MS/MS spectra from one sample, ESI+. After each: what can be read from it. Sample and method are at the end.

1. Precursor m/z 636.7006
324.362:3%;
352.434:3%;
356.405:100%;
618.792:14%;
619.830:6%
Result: Ion formula probably C43H90NO+. Much of the strong signal is not assigned to this ion. Observed at 4478 s.

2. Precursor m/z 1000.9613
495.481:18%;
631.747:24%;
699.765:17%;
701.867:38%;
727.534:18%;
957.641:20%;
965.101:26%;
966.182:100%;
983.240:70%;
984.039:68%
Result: Ion formula probably C65H126NO5+. A better scan would help confirm this. Observed at 4476 s.

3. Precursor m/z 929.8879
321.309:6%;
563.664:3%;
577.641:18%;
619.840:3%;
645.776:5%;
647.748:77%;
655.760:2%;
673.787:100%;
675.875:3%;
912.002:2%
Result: Ion formula probably C61H117O5+. A better scan would help confirm this. Much of the strong signal is not assigned to this ion. Observed at 4445 s.

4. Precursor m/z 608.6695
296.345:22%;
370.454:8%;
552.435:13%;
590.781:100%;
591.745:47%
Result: Ion formula probably C41H86NO+. Observed at 4454 s.

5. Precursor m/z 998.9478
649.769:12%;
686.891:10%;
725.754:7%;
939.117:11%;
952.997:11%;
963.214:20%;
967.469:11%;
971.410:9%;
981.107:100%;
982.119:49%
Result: Ion formula probably C65H124NO5+. A better scan would help confirm this. Observed at 4470 s.

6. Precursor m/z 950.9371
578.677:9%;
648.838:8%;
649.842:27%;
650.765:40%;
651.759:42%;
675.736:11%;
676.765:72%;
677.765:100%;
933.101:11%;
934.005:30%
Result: Ion formula probably C61H122NO5+. What was isolated is the M+2 isotope of that ion. Observed at 4480 s.

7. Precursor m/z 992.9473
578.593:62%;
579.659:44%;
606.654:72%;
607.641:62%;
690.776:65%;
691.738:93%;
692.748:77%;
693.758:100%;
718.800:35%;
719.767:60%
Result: Ion formula probably C63H124NO6+. What was isolated is the M+2 isotope of that ion. Observed at 4458 s.

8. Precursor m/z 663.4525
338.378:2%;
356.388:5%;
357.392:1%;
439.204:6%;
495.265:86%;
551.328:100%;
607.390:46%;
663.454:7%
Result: [M+H]+ of C42H63O4P; best candidate, uncertain: Tris(2,4-di-tert-butylphenyl)phosphate, CC(C)(C)c1ccc(OP(=O)(Oc2ccc(C(C)(C)C)cc2C(C)(C)C)Oc2ccc(C(C)(C)C)cc2C(C)(C)C)c(C(C)(C)C)c1. Likely class: Organic phosphoric acids and derivatives. Confidence 0.54. Observed at 4491 s.
Candidates for C42H63O4P [M+H]+, with the chance of each: Tris(2,4-di-tert-butylphenyl)phosphate, CC(C)(C)c1ccc(OP(=O)(Oc2ccc(C(C)(C)C)cc2C(C)(C)C)Oc2ccc(C(C)(C)C)cc2C(C)(C)C)c(C(C)(C)C)c1: 0.54; tris(3,5-ditert-butylphenyl) phosphate, CC(C)(C)c1cc(OP(=O)(Oc2cc(C(C)(C)C)cc(C(C)(C)C)c2)Oc2cc(C(C)(C)C)cc(C(C)(C)C)c2)cc(C(C)(C)C)c1: 0.04; not listed: 0.42
Fragment ions: 663.454 precursor; 607.390 C38H56O4P+; 551.328 C34H48O4P+; 495.265 C30H40O4P+; 439.204 C26H32O4P+

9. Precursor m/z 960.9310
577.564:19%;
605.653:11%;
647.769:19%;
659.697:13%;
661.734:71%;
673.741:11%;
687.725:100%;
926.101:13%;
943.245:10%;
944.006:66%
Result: Ion formula probably C62H122NO5+. A better scan would help confirm this. Observed at 4457 s.

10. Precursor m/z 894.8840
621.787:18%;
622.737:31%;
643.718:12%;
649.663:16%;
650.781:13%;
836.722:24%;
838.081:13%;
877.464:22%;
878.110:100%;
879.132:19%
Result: Ion formula probably C57H116NO5+. A better scan would help confirm this. Observed at 4453 s.

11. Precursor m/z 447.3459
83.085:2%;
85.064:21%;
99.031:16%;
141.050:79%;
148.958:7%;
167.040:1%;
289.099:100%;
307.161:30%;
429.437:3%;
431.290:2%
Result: Ion formula probably C28H47O4+. A better scan would help confirm this. Much of the strong signal is not assigned to this ion. Observed at 4451 s.

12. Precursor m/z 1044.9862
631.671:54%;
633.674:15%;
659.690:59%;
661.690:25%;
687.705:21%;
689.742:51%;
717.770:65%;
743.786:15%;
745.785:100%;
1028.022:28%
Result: Ion formula probably C67H130NO6+. Observed at 4486 s.

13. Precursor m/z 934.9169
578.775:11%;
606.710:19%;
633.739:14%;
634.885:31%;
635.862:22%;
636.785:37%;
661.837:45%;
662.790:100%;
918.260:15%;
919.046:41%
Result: Ion formula probably C60H120NO5+. A better scan would help confirm this. Observed at 4462 s.

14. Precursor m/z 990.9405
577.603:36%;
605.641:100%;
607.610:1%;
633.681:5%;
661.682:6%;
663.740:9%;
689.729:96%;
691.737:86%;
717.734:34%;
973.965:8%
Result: Ion formula probably C63H124NO6+. A better scan would help confirm this. Observed at 4449 s.

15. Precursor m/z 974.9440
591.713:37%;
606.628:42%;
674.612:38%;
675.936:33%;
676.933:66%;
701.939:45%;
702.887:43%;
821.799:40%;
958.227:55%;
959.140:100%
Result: Ion formula probably C63H124NO5+. A better scan would help confirm this. Observed at 4472 s.

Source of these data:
Source: Homo sapiens
MS platform: LTQ Orbitrap Velos
Material: Calu-3 2B4 cells
Treatment: MERS-CoV delta4b mutant infection
Method: lipidomics, positive mode
Time: 0 hours
Dataset: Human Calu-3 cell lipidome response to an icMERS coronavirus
